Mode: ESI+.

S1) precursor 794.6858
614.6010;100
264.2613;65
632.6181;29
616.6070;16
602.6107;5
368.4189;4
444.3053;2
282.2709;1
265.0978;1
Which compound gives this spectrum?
Ion formula C48H92NO7+; adduct and structure open. A better scan would help confirm this. Observed at 1465 s.

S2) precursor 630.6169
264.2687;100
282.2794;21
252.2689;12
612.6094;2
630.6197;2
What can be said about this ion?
Tentatively the lipid Cer 42:2;O2 (C42H81NO3, [M+H-H2O]+). Observed at 1466 s.
Fragment ions: 252.2689: C17H34N+ | 264.2687: C18H34N+ | 282.2794: C18H36NO+ | 630.6197: C42H80NO2+ (precursor)

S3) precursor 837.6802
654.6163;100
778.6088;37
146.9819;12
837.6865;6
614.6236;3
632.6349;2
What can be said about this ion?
Likely the lipid SM 42:1;O2 (C47H95N2O6P, [M+Na]+). Observed at 1466 s.
Fragment ions: 146.9819: C2H5NaO4P+ | 654.6163: C42H81NNaO2+ | 778.6088: C44H86NNaO6P+ loss of C3H9N | 837.6865: C47H95N2NaO6P+ (precursor)

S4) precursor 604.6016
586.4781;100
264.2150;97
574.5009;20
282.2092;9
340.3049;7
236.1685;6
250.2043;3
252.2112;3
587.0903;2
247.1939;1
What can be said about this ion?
Ion formula C40H78NO2+; adduct and structure open. A better scan would help confirm this. Some main peaks are unassigned, so the spectrum may be mixed. Observed at 1467 s.

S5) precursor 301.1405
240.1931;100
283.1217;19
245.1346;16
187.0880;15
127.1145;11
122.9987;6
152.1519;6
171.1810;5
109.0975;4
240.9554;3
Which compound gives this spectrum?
Ion formula C16H22NaO4+; adduct and structure open. This ion alone may not settle the call. Some main peaks are unassigned, so the spectrum may be mixed. Observed at 1471 s.

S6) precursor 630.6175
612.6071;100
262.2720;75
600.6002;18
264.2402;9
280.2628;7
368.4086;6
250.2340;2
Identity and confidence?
C42H80NO2+; most likely C42H81NO3 as [M+H-H2O]+. No structure assigned. A better scan would help confirm this. Observed at 1475 s.
Fragment ions: 280.2628: C18H34NO+ | 612.6071: C42H78NO+ loss of H2O

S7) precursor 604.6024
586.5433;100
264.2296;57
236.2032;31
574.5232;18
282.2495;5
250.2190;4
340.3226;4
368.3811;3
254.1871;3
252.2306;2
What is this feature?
Ion formula C40H78NO2+; adduct and structure open. A better scan would help confirm this. Some main peaks are unassigned, so the spectrum may be mixed. Observed at 1476 s.

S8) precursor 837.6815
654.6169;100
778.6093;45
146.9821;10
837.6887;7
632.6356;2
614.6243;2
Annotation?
Likely the lipid SM 42:1;O2 (C47H95N2O6P, [M+Na]+). Observed at 1478 s.
Fragment ions: 146.9821: C2H5NaO4P+ | 778.6093: C44H86NNaO6P+ loss of C3H9N | 837.6887: C47H95N2NaO6P+ (precursor)

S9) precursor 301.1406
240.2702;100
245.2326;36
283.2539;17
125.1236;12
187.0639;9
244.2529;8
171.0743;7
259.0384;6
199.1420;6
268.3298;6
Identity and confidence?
Ion formula C16H22NaO4+; adduct and structure open. This ion alone may not settle the call. Some main peaks are unassigned, so the spectrum may be mixed. Observed at 1481 s.

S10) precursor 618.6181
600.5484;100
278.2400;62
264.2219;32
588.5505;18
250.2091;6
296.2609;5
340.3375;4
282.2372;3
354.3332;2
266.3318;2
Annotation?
Ion formula C41H80NO2+; adduct and structure open. A better scan would help confirm this. Some main peaks are unassigned, so the spectrum may be mixed. Observed at 1485 s.

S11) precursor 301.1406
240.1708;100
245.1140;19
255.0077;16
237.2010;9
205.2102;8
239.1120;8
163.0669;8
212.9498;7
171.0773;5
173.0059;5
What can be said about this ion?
Ion formula C16H22NaO4+; adduct and structure open. This ion alone may not settle the call. Some main peaks are unassigned, so the spectrum may be mixed. Observed at 1489 s.

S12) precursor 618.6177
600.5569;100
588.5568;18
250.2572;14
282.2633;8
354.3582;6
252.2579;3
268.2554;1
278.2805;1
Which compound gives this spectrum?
Ion formula probably C41H80NO2+. Some main peaks are unassigned, so the spectrum may be mixed. Observed at 1492 s.

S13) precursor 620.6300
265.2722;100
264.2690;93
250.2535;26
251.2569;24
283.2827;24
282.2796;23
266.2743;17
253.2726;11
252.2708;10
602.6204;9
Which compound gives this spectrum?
Likely inorganic or metal-containing ion. A better scan would help confirm this. Observed at 1495 s.

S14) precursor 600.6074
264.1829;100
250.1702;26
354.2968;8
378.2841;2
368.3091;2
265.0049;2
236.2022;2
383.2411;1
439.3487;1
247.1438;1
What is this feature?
Ion formula probably C41H78NO+. A better scan would help confirm this. Some main peaks are unassigned, so the spectrum may be mixed. Observed at 1496 s.

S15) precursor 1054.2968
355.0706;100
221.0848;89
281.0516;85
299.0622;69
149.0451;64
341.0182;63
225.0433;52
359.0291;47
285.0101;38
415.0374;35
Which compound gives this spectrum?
Unassigned. Observed at 1500 s.

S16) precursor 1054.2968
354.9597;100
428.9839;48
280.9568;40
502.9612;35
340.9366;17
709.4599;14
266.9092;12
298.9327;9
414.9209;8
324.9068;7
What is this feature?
Likely siloxane background ion. A better scan would help confirm this. Observed at 1501 s.

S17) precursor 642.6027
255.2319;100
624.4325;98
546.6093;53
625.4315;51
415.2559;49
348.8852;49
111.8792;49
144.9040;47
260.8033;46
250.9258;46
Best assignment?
Ion formula C39H80NO5+; adduct and structure open. Observed at 1504 s.

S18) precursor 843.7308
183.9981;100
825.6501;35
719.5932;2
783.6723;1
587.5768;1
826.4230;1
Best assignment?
Ion formula probably C49H100N2O6P+. A better scan would help confirm this. Some main peaks are unassigned, so the spectrum may be mixed. Observed at 1506 s.

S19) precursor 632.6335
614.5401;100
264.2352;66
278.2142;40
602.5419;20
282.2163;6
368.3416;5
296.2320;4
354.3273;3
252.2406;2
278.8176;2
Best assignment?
Ion formula C42H82NO2+; adduct and structure open. A better scan would help confirm this. Some main peaks are unassigned, so the spectrum may be mixed. Observed at 1507 s.

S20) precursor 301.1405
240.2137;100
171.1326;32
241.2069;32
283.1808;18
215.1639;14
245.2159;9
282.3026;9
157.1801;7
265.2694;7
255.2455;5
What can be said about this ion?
Ion formula C16H22NaO4+; adduct and structure open. This ion alone may not settle the call. Some main peaks are unassigned, so the spectrum may be mixed. Observed at 1509 s.

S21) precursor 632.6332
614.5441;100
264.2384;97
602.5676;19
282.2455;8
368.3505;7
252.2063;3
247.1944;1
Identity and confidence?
Ion formula C42H82NO2+; adduct and structure open. A better scan would help confirm this. Some main peaks are unassigned, so the spectrum may be mixed. Observed at 1515 s.

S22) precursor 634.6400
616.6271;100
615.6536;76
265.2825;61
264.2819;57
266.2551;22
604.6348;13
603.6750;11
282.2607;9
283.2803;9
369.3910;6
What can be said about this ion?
Ion formula probably C42H82NO2+. What was isolated is the M+2 isotope of that ion. Observed at 1516 s.

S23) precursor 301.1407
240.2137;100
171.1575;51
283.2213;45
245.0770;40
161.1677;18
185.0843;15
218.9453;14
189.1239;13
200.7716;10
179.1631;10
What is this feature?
Ion formula C16H22NaO4+; adduct and structure open. This ion alone may not settle the call. Some main peaks are unassigned, so the spectrum may be mixed. Observed at 1521 s.

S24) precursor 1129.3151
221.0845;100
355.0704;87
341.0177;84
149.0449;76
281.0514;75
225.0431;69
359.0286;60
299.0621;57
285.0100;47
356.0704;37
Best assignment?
Small ions: 149.0449 C5H9O5+. Observed at 1524 s.

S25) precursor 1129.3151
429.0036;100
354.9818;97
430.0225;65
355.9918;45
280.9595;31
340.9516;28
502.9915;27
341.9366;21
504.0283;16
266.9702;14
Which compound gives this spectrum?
Likely siloxane background ion. A better scan would help confirm this. Observed at 1524 s.

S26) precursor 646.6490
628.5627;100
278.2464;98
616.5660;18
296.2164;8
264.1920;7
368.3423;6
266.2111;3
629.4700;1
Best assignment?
Likely inorganic or metal-containing ion. Observed at 1529 s.

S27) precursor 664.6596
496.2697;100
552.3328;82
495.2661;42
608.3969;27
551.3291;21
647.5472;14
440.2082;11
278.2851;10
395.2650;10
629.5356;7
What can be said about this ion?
Ion formula probably C43H86NO3+. Some main peaks are unassigned, so the spectrum may be mixed. Observed at 1529 s.

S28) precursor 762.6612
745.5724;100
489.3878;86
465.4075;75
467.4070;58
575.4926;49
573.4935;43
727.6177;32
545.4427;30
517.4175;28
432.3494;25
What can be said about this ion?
Ion formula C47H88NO6+; adduct and structure open. A better scan would help confirm this. Observed at 1530 s.

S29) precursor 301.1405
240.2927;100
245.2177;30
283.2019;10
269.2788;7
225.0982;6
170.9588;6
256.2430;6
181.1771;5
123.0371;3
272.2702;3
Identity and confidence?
Ion formula probably C16H22NaO4+. A better scan would help confirm this. Some main peaks are unassigned, so the spectrum may be mixed. Observed at 1532 s.

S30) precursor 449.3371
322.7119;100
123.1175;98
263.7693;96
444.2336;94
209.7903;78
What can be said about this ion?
Ion formula probably C26H45N2O4+. A better scan would help confirm this. Observed at 1535 s.

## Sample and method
Organism or sample type: Homo sapiens
Mass spectrometer: LTQ Velos ETD
Sample: method: LC-MS/MS lipidomics, positive mode; material: blood plasma; clinical group: undiagnosed disease network participant (proband or relative)
Dataset: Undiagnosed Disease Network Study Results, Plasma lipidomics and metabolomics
